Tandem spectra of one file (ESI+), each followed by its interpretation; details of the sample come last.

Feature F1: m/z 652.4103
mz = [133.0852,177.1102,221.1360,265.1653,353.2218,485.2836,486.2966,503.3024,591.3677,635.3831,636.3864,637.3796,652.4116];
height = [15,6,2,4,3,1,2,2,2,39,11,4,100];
annotation = ["C6H13O3+ (piece *CCOCCOCCO)","","C10H21O5+ (piece *CCOCCOCCOCCOCCO)","C12H25O6+ (piece *CCOCCOCCOCCOCCOCCO)","","","","C22H47O12+ (piece *OCCOCCOCCOCCOCCOCCOCCOCCOCCOCCOCCO)","","C28H59O15+ (loss of NH3)","","","C28H62NO15+ (precursor)"]
Annotation: [M+NH4]+ of C28H58O15, probably HO-PEG14-OH, OCCOCCOCCOCCOCCOCCOCCOCCOCCOCCOCCOCCOCCOCCO. Likely class: Organooxygen compounds. (p = 0.81). RT 276 s.
Ranked candidates for C28H58O15 [M+NH4]+: HO-PEG14-OH, OCCOCCOCCOCCOCCOCCOCCOCCOCCOCCOCCOCCOCCOCCO (81%); none of these (19%)

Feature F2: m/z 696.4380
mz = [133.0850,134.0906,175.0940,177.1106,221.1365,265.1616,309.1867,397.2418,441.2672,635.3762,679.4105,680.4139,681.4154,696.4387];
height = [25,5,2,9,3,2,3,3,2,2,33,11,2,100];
annotation = ["C6H13O3+","","","","C10H21O5+","C12H25O6+","C21H25O2+","","","","C30H63O16+ (loss of NH3)","","","C30H66NO16+ (precursor)"]
Annotation: Tentatively HO-PEG15-OH, OCCOCCOCCOCCOCCOCCOCCOCCOCCOCCOCCOCCOCCOCCOCCO (C30H62O16, [M+NH4]+). Likely class: Organooxygen compounds. (p = 0.61). RT 279 s.
Ranked candidates for C30H62O16 [M+NH4]+: HO-PEG15-OH, OCCOCCOCCOCCOCCOCCOCCOCCOCCOCCOCCOCCOCCOCCOCCO (61%); CCOC(O)COCCOCCOCCOCCOCCOCCOCCOCCOCCOCCOCCOCCOCCO (3%); none of these (36%)

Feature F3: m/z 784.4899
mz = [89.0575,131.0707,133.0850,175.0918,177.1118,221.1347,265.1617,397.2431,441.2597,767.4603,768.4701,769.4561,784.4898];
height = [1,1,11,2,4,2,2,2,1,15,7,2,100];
annotation = ["","C6H11O3+","C6H13O3+","","","","C12H25O6+","C18H37O9+","","C34H71O18+ (loss of NH3)","","","C34H74NO18+ (precursor)"]
Annotation: Tentatively HO-PEG17-OH, OCCOCCOCCOCCOCCOCCOCCOCCOCCOCCOCCOCCOCCOCCOCCOCCOCCO (C34H70O18, [M+NH4]+). Likely class: Organooxygen compounds. (p = 0.52). RT 286 s.
Ranked candidates for C34H70O18 [M+NH4]+: HO-PEG17-OH, OCCOCCOCCOCCOCCOCCOCCOCCOCCOCCOCCOCCOCCOCCOCCOCCOCCO (52%); none of these (48%)

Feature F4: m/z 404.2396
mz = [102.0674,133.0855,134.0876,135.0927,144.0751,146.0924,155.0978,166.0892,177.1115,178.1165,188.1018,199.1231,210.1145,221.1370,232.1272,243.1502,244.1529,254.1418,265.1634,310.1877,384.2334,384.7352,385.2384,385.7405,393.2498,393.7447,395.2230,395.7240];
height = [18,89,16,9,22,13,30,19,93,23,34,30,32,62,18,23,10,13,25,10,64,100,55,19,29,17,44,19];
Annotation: Losses from the precursor: HF to 384.2334. By mass alone: 144.0751 C5H10N3O2+. RT 288 s.

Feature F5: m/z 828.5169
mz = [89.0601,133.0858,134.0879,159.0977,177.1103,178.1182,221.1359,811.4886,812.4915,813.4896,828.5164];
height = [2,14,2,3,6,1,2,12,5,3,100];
annotation = ["C4H9O2+","C6H13O3+","","","","","C10H21O5+","C36H75O19+ (loss of NH3)","","","C36H78NO19+ (precursor)"]
Annotation: Tentatively OCCOCCOCCOCCOCCOCCOCCOCCOCCOCCOCCOCCOCCOCCOCCOCCOCCOCCO (C36H74O19, [M+NH4]+). Likely class: Organooxygen compounds. (p = 0.63). RT 292 s.
Ranked candidates for C36H74O19 [M+NH4]+: OCCOCCOCCOCCOCCOCCOCCOCCOCCOCCOCCOCCOCCOCCOCCOCCOCCOCCO (63%); none of these (37%)

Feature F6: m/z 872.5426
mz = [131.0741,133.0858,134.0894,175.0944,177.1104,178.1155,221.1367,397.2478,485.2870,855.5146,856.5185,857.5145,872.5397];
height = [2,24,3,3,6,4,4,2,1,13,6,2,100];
annotation = ["","C6H13O3+","","","","","C10H21O5+","","","C38H79O20+ (loss of NH3)","","","C38H82NO20+ (precursor)"]
Annotation: Tentative composition C38H82NO20+. (p = 0.72). RT 295 s.
Ranked candidates for C38H78O20 [M+NH4]+: OCCOCCOCCOCCOCCOCCOCCOCCOCCOCCOCCOCCOCCOCCOCCOCCOCCOCCOCCO (41%); none of these (59%)

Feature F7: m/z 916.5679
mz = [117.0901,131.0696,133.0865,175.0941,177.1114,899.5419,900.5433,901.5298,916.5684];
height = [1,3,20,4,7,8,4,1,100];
annotation = ["C6H13O2+","C6H11O3+","C6H13O3+","","","C40H83O21+ (loss of NH3)","C39H82NO21+ (loss of CH4)","","C40H86NO21+ (precursor)"]
Annotation: Tentative composition C40H86NO21+. (p = 0.74). RT 296 s.

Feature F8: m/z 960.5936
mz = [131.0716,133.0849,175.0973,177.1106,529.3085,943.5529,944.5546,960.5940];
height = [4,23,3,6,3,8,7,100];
annotation = ["","C6H13O3+","C8H15O4+","","","","C41H86NO22+ (loss of CH4)","C42H90NO22+ (precursor)"]
Annotation: Tentative composition C42H90NO22+. (p = 0.89). RT 302 s.

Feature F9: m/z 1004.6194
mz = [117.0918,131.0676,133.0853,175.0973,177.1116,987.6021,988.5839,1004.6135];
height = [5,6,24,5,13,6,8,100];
annotation = ["C6H13O2+","","C6H13O3+","C8H15O4+","","","C43H90NO23+ (loss of CH4)","C44H94NO23+ (precursor)"]
Annotation: Tentative composition C44H94NO23+. (p = 0.81). RT 305 s.

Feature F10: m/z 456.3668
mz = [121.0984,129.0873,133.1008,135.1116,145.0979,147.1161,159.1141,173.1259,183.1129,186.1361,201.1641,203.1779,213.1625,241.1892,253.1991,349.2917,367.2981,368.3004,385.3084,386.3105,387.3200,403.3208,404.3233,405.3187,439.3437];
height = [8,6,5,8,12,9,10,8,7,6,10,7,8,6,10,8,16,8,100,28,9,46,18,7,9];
annotation = ["","","C10H13+","","","C11H15+","","","","","C15H21+","C15H23+","C16H21+","","","C19H41O5+ (loss of C7H9N)","C26H39O+ (loss of H11NO4)","","C26H41O2+ (loss of H9NO3)","","","C26H43O3+ (loss of 2 H2O + NH3)","","","C26H47O5+ (loss of NH3)"]
Annotation: [M+NH4]+ of C26H46O5; a weak lead is CC(O)C(O)CCC(C)C1CCC2C3C(O)CC4CC(O)CCC4(C)C3CC(O)C12C or something close to it. Likely class: Steroids and steroid derivatives. (p = 0.52). RT 387 s.
Ranked candidates for C26H46O5 [M+NH4]+: CC(O)C(O)CCC(C)C1CCC2C3C(O)CC4CC(O)CCC4(C)C3CC(O)C12C (26%); CC(CCC(O)CCO)C1CCC2C3C(O)CC4CC(O)CCC4(C)C3CC(O)C12C (15%); none of these (59%)

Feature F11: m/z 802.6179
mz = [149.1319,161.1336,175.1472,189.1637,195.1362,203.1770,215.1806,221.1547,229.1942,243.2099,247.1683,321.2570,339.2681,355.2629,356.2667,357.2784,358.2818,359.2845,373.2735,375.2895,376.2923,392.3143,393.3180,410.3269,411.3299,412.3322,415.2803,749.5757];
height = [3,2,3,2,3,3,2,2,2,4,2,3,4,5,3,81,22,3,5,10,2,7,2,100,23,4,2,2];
annotation = ["","","","","","","","","","","","","C24H35O+","C24H35O2+","","C24H37O2+","","","C24H37O3+","C24H39O3+","","C24H42NO3+","","C24H44NO4+","","","",""]
Annotation: Likely ChenoDeoxyCholic acid, CC(CCC(=O)O)C1CCC2C3C(O)CC4CC(O)CCC4(C)C3CCC12C or a close isomer (C24H40O4, [2M+NH4]+). Likely class: Steroids and steroid derivatives. This ion alone may not settle the call. (p = 0.77). RT 410 s.

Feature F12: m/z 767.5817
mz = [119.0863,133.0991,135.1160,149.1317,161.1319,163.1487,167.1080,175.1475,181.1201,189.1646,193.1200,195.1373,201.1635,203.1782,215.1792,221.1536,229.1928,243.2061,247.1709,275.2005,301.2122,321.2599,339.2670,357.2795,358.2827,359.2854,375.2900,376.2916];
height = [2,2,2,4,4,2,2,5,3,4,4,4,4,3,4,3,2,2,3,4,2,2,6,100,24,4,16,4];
annotation = ["","","","C11H17+","C12H17+","","","C13H19+","","","","C12H19O2+","C15H21+","","C16H23+","","","","","C18H27O2+","","","C24H35O+","C24H37O2+","","","C24H39O3+",""]
Annotation: [M+H]+ of C48H78O7; a weak lead is CC(CCC(=O)OC1CCC2(C)C(CCC3C2CC(O)C2(C)C(C(C)CCC(=O)O)CCC32)C1)C1CCC2C3CCC4CC(O)CCC4(C)C3CC(O)C12C or something close to it. (p = 0.52). RT 410 s.
Ranked candidates for C48H78O7 [M+H]+: CC(CCC(=O)OC1CCC2(C)C(C1)CC(O)C1C2CCC2(C)C(C(C)CCC(=O)O)CCC12)C1CCC2C3C(O)CC4CC(O)CCC4(C)C3CCC12C (12%); CC(CCC(=O)OC1CCC2(C)C(CCC3C2CC(O)C2(C)C(C(C)CCC(=O)O)CCC32)C1)C1CCC2C3CCC4CC(O)CCC4(C)C3CC(O)C12C (8%); CC(CCC(=O)O)C1CCC2C3C(O)CC4CC(OC(=O)CCC(C)C5CCC6C7CCC8CC(O)CCC8(C)C7CC(O)C56C)CCC4(C)C3CCC12C (3%); CC(CCC(=O)OC1CCC2(C)C(C1)CC(O)C1C2CCC2(C)C(C(C)CCC(=O)O)CCC12)C1CCC2C3CC(O)C4CC(O)CCC4(C)C3CCC12C (3%); CC(CCC(=O)OC1CC2CC(O)CCC2(C)C2CCC3(C)C(C(C)CCC(=O)O)CCC3C12)C1CCC2C3C(O)CC4CC(O)CCC4(C)C3CCC12C (3%); none of these (71%)

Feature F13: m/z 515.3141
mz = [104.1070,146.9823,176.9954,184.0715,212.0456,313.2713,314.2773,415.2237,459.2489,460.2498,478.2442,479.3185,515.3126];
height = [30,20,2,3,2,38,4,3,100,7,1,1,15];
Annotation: Losses from the precursor: C4H8 to 459.2489. By mass alone: 104.1070 C5H14NO+. Possible markers: 104.1070 (choline). RT 484 s.

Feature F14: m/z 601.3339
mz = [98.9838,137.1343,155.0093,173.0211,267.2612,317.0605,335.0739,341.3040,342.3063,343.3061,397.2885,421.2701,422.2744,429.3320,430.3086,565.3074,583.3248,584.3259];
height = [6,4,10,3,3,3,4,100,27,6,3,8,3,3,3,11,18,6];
annotation = ["H4O4P+","","C3H8O5P+","","","","","C21H41O3+","","","","C21H42O6P+ (loss of C6H12O6)","","","","C27H50O10P+ (loss of 2 H2O)","C27H52O11P+ (loss of H2O)",""]
Annotation: Likely the lipid LPI 18:0 (C27H53O12P, [M+H]+). (p = 0.78). RT 506 s.

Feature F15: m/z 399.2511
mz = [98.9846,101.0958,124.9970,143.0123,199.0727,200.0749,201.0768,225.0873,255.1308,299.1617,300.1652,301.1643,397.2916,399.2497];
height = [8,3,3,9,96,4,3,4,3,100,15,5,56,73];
annotation = ["H4O4P+","","","","C6H16O5P+","","","C8H18O5P+ (loss of C10H22O2)","","C12H28O6P+ (piece *OP(=O)(OCCOCCCC)OCCOCCCC)","","","","C18H40O7P+ (precursor)"]
Annotation: [M+H]+ of C18H39O7P, probably Tri(butoxyethyl)phosphate, CCCCOCCOP(=O)(OCCOCCCC)OCCOCCCC. Likely class: Organic phosphoric acids and derivatives. (p = 0.88). RT 509 s.
Ranked candidates for C18H39O7P [M+H]+: Tri(butoxyethyl)phosphate, CCCCOCCOP(=O)(OCCOCCCC)OCCOCCCC (88%); tris[2-(2-methylpropoxy)ethyl] phosphate, CC(C)COCCOP(=O)(OCCOCC(C)C)OCCOCC(C)C (3%); none of these (9%)

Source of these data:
Source: Homo sapiens
Mass spectrometer: maXis
Study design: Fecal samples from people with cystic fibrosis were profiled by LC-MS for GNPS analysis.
This injection: material: feces; clinical group: cystic fibrosis
Dataset: CF Fecal study
